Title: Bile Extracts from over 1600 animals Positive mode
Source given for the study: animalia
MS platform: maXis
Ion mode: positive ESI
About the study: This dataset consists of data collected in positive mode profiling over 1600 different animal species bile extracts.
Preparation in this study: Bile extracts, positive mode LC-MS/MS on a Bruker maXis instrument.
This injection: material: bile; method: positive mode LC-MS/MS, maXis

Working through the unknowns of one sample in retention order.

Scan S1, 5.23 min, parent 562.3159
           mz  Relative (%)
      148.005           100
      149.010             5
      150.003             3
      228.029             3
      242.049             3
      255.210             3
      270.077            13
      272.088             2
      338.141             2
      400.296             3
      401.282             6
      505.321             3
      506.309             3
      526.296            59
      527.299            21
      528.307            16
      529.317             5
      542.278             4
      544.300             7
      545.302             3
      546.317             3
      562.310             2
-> Ion formula probably C29H49NNaO6S+.
Possible structures for C29H49NO6S [M+Na]+ (probability): CCC1C(=O)C2C3CCC(C(C)CC(C)C(=O)NCCS(=O)(=O)O)C3(C)CCC2C2(C)CCC(O)CC12 (7%); CC(C=CCC(C)C1CCC2C3C(O)CC4CC(O)CCC4(C)C3CCC12C)C(=O)NCCS(=O)(=O)O (in silico) (6%); other (87%)

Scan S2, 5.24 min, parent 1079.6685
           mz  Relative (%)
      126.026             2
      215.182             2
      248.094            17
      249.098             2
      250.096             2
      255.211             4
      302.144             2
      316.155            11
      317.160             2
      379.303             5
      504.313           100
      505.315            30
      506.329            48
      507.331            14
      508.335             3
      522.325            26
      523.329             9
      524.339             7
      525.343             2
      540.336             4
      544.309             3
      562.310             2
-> Ion formula probably C58H99N2O12S2+. This ion alone may not settle the call.

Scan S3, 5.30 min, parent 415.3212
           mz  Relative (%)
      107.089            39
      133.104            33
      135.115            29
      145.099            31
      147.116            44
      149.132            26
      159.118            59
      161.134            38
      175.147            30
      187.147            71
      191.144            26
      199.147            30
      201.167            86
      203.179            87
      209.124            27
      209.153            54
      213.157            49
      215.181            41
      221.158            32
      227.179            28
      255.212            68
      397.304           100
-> Ion formula probably C27H43O3+. This ion alone may not settle the call.

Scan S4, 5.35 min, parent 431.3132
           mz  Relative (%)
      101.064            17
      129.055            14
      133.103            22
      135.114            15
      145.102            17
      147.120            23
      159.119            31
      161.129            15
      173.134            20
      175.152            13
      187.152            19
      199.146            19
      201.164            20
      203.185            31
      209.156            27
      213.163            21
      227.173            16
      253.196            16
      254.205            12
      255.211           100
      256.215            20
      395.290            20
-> Composition C27H43O4+; not identified further. A better scan would help confirm this.

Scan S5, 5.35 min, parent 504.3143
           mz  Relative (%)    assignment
      105.072            25     C5H13S+
      126.024            56
      131.085            45     C10H11+
      133.104            28     C7H17S+
      145.100            38     C11H13+
      147.119            22     C8H19S+
      157.101            50     C12H13+
      159.116            51     C12H15+
      161.133            39     C12H17+
      173.133            33     C13H17+
      175.150            21    C10H23S+
      185.134            25    C11H21S+
      189.162            25     C14H21+
      199.148           100     C15H19+
      201.167            28    C12H25S+
      211.153            21    C13H23S+
      213.163            53     C16H21+
      248.093            23
      250.109            45
      253.198            33    C16H29S+
      255.210            22     C19H27+
      379.305            35 C24H43OS+ (C5H3NO3 lost)
-> Ion formula probably C29H46NO4S+.

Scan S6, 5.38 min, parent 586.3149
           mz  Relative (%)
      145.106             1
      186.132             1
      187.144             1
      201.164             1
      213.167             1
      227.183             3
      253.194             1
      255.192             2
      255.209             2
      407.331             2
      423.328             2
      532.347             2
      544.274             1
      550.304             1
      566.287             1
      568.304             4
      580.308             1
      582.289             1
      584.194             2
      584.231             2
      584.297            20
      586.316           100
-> Precursor loses H2O to 568.304. Tentative formulas, best first: C31H49NNaO6S+ (score 0.13, explains 71%). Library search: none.

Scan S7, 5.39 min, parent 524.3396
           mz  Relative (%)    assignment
      109.102            26      C8H13+
      121.101            25      C9H13+
      126.023            60   C2H8NO3S+
      135.120            34
      147.120            44     C8H19S+
      149.132            31     C11H17+
      159.119            37     C9H19S+
      161.134            59
      175.149            47     C13H19+
      187.149            31     C14H19+
      189.164            33     C14H21+
      201.163           100     C15H21+
      203.180            23     C15H23+
      215.180            91     C16H23+
      243.211            31
      250.111            40 C10H20NO4S+
      344.186            24 C17H30NO4S+ (C12H20O lost)
      356.188            22 C18H30NO4S+ (C11H20O lost)
      381.315            77
      382.317            29
      506.329            93 C29H48NO4S+ (H2O lost)
      507.334            30
-> Tentatively 3alpha,7alpha-dihydroxy-5beta-cholestan-26-oyl taurine, CC(CCCC(C)C1CCC2C3C(O)CC4CC(O)CCC4(C)C3CCC12C)C(=O)NCCS(=O)(=O)O or a related isomer (C29H51NO6S, [M+H-H2O]+).
Possible structures for C29H51NO6S [M+H-H2O]+ (probability): 3alpha,7alpha-dihydroxy-5beta-cholestan-26-oyl taurine, CC(CCCC(C)C1CCC2C3C(O)CC4CC(O)CCC4(C)C3CCC12C)C(=O)NCCS(=O)(=O)O (41%); other (59%)

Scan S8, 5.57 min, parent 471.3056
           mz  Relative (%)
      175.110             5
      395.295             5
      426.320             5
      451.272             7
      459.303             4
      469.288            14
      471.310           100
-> Ion formula probably C29H43O5+. May be an in-source fragment.

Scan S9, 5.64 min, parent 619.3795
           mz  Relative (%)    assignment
      199.023            42
      217.034            15     C8H9O7+
      331.955             6
      351.961             5
      393.970            12
      413.975             9
      415.972             9
      441.332            57
      442.336            20
      443.349           100 C27H48NaO3+ (C6H8O6 lost)
      444.350            31
      455.986            10
      457.985             5
      459.341             9 C27H48NaO4+ (C6H8O5 lost)
      460.344             6
      461.361            14
      475.993            14
      477.989            20
      540.007            55
      558.020            20
      617.365             8
      619.377            17   precursor
-> Ion formula probably C33H56NaO9+.

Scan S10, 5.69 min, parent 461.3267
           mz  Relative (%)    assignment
      133.103             6
      145.099            10
      154.095             6
      159.121            28
      161.131            10     C12H17+
      175.152             7
      185.136            13
      199.149            19     C15H19+
      201.165             7     C15H21+
      211.146             6     C16H19+
      213.168             9
      233.155             6   C15H21O2+
      254.210            11
      255.210             8     C19H27+
      299.202             9 C20H27O2+ (C8H18O3 lost)
      325.222             8
      353.248             6
      365.247             6 C25H33O2+ (C3H12O3 lost)
      407.290           100 C28H39O2+ (3 H2O lost)
      408.296            30
      409.305             8
      425.309            10
-> Ion formula probably C28H45O5+. Likely class: Steroids and steroid derivatives.

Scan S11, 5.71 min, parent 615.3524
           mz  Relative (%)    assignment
      141.020             4
      181.013             5     C8H5O5+
      199.022            32
      217.034            15     C8H9O7+
      255.217             5
      365.319             5
      367.337            12     C27H43+
      368.346             4
      383.315             4
      386.358             3
      439.185             3
      439.317            89 C27H44NaO3+ (C6H8O6 lost)
      440.320            28
      441.221             3
      441.255             9
      441.334           100
      442.277             5
      442.337            22
      443.347            43 C27H48NaO3+ (C6H4O6 lost)
      459.338            14
      576.280             3
      615.351             5   precursor
-> Likely formula C33H52O9 ([M+Na]+, ion C33H52NaO9+). A better scan would help confirm this.

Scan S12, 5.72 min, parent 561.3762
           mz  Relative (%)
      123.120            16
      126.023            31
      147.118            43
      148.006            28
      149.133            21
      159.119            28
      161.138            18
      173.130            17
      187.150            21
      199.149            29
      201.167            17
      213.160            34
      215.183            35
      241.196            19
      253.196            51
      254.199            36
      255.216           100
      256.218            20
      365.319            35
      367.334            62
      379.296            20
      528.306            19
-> Composition C33H53O7+; not identified further. A better scan would help confirm this. Much of the strong signal is not assigned to this ion.

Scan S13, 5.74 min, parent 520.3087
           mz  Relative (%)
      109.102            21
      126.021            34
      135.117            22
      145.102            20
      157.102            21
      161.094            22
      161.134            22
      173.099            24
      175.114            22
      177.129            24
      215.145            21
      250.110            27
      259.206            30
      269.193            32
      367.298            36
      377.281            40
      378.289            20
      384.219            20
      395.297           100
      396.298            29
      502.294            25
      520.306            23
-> By mass alone: 145.102 C11H13+, 135.117 C10H15+, 109.102 C8H13+. Tentative formulas, best first: C29H46NO5S+ (score 0.40, explains 100%). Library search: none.

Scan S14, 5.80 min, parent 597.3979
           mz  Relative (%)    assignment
      109.100            17      C8H13+
      121.103            18
      141.020            33
      147.120            21
      149.134            12
      161.131            14     C12H17+
      175.145            16
      201.165            31     C15H21+
      202.170            10
      203.181            12     C15H23+
      241.200            11
      255.210            27     C19H27+
      256.213            11
      257.224            21     C19H29+
      283.239            17
      285.257            26     C21H33+
      367.292            16
      367.339           100     C27H43+
      368.339            18
      383.329            14    C27H43O+
      385.350            42
      386.345            13
-> Ion formula probably C33H57O9+. Likely class: Steroids and steroid derivatives.

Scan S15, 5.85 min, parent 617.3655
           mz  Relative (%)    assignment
      181.015             4
      199.022            29
      217.033            11
      393.969             4
      439.322            13
      440.292             5
      440.321             5
      441.332           100 C27H46NaO3+ (C6H8O6 lost)
      442.337            28
      443.253             3
      443.348            33
      444.343             6
      455.987             6
      459.345            14
      460.342             5
      461.357             6
      462.373             3
      475.988             4
      477.959             3
      540.003            11
      558.021             7
      617.372             7   precursor
-> Likely formula C33H54O9 ([M+Na]+, ion C33H54NaO9+). A better scan would help confirm this.

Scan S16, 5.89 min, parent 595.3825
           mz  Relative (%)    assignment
      127.112            19     C8H15O+
      141.018            11     C6H5O4+
      147.118            16
      149.135            13
      161.134            19
      163.151            13
      175.147            18     C13H19+
      177.165            11     C13H21+
      187.142            13
      189.165            17     C14H21+
      201.165            36     C15H21+
      203.180            14     C15H23+
      215.182            24
      229.192            14
      253.194            11     C19H25+
      255.213            17
      365.319            43     C27H41+
      366.313            11
      381.308            19
      383.330           100    C27H43O+
      384.334            31
      385.342            25
-> Ion formula probably C33H55O9+. Likely class: Steroids and steroid derivatives.

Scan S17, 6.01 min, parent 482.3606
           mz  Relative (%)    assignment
       98.991             2
      104.072             2
      104.109            63
      105.112             3
      109.104             2
      117.075             2
      124.999            23    C2H6O4P+
      147.107             2
      149.137             2
      155.009             4    C3H8O5P+
      164.105             2
      166.063             2
      184.074           100
      185.075             6
      189.170             2
      258.141             2
      279.204             2
      297.232             2
      421.195             2
      441.300             2
      480.331             3
      482.360            21   precursor
-> Composition C24H53NO6P+; not identified further. Likely class: Glycerophospholipids. A better scan would help confirm this.

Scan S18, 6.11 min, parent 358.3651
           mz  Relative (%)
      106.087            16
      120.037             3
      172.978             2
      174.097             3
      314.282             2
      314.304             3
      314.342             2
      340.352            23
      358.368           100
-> Composition C22H48NO2+; not identified further. A better scan would help confirm this.

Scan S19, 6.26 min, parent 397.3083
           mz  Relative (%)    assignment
      107.087            21
      119.086            23      C9H11+
      121.102            26      C9H13+
      133.103            36
      145.099            22
      147.118            61     C11H15+
      149.133            19     C11H17+
      159.118            57
      161.135            39
      163.147            19     C12H19+
      173.134            24
      175.153            26
      187.149            32     C14H19+
      189.161            24
      201.164           100 C15H21+ (C12H20O2 lost)
      213.169            20
      215.178            34 C16H23+ (C11H18O2 lost)
      235.172            20
      241.191            20
      255.212            49 C19H27+ (C8H14O2 lost)
      283.240            42 C21H31+ (C6H10O2 lost)
      397.313            57   precursor
-> Ion formula probably C27H41O2+. May be an in-source fragment.

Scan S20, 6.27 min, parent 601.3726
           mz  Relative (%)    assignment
      145.103             8
      159.116             5     C12H15+
      160.120             5
      163.001            11
      173.129             6
      177.125             4  C10H18NaO+
      181.009             6   C6H6NaO5+
      184.082             4
      191.142             4
      199.024           100     C8H7O6+
      200.025             5
      213.163             5
      217.033            68
      218.034             8
      227.180             4     C17H23+
      245.135             4
      367.324            13
      368.335             5
      385.352             7
      443.155             4
      455.314            10
      601.376            18   precursor
-> Likely formula C33H54O8 ([M+Na]+, ion C33H54NaO8+). Likely class: Steroids and steroid derivatives.

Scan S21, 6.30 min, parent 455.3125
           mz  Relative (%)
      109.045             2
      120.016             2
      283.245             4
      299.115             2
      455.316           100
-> Composition C27H44NaO4+; not identified further. This ion alone may not settle the call.

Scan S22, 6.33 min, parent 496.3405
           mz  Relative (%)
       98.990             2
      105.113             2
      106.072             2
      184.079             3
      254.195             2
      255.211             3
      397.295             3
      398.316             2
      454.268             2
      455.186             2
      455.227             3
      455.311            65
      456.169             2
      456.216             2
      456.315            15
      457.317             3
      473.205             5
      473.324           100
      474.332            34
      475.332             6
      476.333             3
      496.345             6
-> Ion formula probably C24H51NO7P+. A better scan would help confirm this. Much of the strong signal is not assigned to this ion.
